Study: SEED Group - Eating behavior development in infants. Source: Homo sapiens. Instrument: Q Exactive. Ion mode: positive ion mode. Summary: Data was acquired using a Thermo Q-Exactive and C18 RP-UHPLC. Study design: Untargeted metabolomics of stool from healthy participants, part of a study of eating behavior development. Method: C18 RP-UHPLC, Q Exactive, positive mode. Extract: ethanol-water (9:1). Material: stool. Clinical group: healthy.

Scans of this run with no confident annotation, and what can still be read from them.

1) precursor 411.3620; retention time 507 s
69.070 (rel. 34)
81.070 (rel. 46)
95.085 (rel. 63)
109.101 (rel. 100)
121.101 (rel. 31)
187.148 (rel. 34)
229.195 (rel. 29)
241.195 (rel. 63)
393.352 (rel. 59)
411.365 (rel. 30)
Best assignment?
The ion is C29H47O+. A better scan would help confirm this. Estimated probability 0.96.
Peaks: 411.365 C29H47O+ precursor; 393.352 C29H45+ (loss of H2O); 241.195 C18H25+; 229.195 C17H25+; 187.148 C14H19+; 121.101 C9H13+; 109.101 C8H13+; 95.085 C7H11+; 81.070 C6H9+; 69.070 C5H9+

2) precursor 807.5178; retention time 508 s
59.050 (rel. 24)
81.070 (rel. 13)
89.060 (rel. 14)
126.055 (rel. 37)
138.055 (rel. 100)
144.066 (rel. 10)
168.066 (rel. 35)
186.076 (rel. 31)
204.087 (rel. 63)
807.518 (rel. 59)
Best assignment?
Fragments with one fitting formula: 168.066 C8H10NO3+, 144.066 C6H10NO3+, 138.055 C7H8NO2+, 126.055 C6H8NO2+, 89.060 C4H9O2+, 81.070 C6H9+, 59.050 C3H7O+.

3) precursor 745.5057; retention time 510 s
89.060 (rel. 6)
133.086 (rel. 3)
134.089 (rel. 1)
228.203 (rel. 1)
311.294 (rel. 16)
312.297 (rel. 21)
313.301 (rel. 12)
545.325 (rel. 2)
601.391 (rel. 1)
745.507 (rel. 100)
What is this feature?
Tentative composition C38H74NaO12+.

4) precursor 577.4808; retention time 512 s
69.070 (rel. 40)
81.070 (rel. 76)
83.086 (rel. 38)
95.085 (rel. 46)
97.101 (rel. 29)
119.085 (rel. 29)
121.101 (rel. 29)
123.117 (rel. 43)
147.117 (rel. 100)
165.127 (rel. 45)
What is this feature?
Tentative composition C36H65O5+. This spectrum alone may not be enough to confirm it. Estimated probability 0.61.
Peaks: 165.127 C11H17O+; 147.117 C11H15+; 123.117 C9H15+; 121.101 C9H13+; 119.085 C9H11+; 97.101 C7H13+; 95.085 C7H11+; 83.086 C6H11+; 81.070 C6H9+; 69.070 C5H9+

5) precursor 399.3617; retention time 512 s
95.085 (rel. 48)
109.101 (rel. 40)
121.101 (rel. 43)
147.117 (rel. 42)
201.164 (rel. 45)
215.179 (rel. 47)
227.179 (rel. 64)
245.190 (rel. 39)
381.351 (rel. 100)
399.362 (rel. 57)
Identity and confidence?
Neutral losses: H2O to 381.351. Fragments with one fitting formula: 147.117 C11H15+, 121.101 C9H13+, 109.101 C8H13+, 95.085 C7H11+.

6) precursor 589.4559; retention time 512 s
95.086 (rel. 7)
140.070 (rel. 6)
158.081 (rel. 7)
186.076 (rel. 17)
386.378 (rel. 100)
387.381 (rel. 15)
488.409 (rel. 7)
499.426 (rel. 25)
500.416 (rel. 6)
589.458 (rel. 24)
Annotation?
Tentative composition C35H61N2O5+. Estimated probability 0.63.
Peaks: 589.458 C35H61N2O5+ precursor; 499.426 C32H55N2O2+ (loss of C3H6O3); 488.409 C31H54NO3+; 386.378 C27H48N+; 186.076 C8H12NO4+; 158.081 C7H12NO3+; 140.070 C7H10NO2+; 95.086 C7H11+

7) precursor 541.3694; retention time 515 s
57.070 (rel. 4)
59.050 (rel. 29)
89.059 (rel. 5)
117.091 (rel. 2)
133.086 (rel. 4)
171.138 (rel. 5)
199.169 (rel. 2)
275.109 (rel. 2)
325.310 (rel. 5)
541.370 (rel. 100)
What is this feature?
Tentatively CCCCCCCCCCCCCCCCCC(=O)OCCOCCOCCOCCOCC(=O)O or a related isomer (C28H54O8, [M+Na]+). A better scan would help confirm this. Estimated probability 0.68.
Peaks: 541.370 C28H54NaO8+ precursor; 325.310 C21H41O2+; 275.109 C10H20NaO7+; 199.169 C12H23O2+; 171.138 C10H19O2+; 117.091 C6H13O2+; 59.050 C3H7O+; 57.070 C4H9+
Ranked candidates for C28H54O8 [M+Na]+: CCCCCCCCCCCCCCCCCC(=O)OCCOCCOCCOCCOCC(=O)O, p=0.68; not listed, p=0.32

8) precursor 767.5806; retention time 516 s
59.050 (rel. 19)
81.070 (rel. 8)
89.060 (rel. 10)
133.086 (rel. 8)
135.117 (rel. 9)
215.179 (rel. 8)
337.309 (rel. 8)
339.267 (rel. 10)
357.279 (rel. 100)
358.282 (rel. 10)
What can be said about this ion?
Tentatively CC(CCC(=O)OC1CCC2(C)C(CCC3C2CC(O)C2(C)C(C(C)CCC(=O)O)CCC32)C1)C1CCC2C3CCC4CC(O)CCC4(C)C3CC(O)C12C or a related isomer (C48H78O7, [M+H]+). Estimated probability 0.51.
Peaks: 357.279 C24H37O2+; 339.267 C24H35O+; 337.309 C22H41O2+; 215.179 C16H23+; 135.117 C10H15+; 81.070 C6H9+; 59.050 C3H7O+
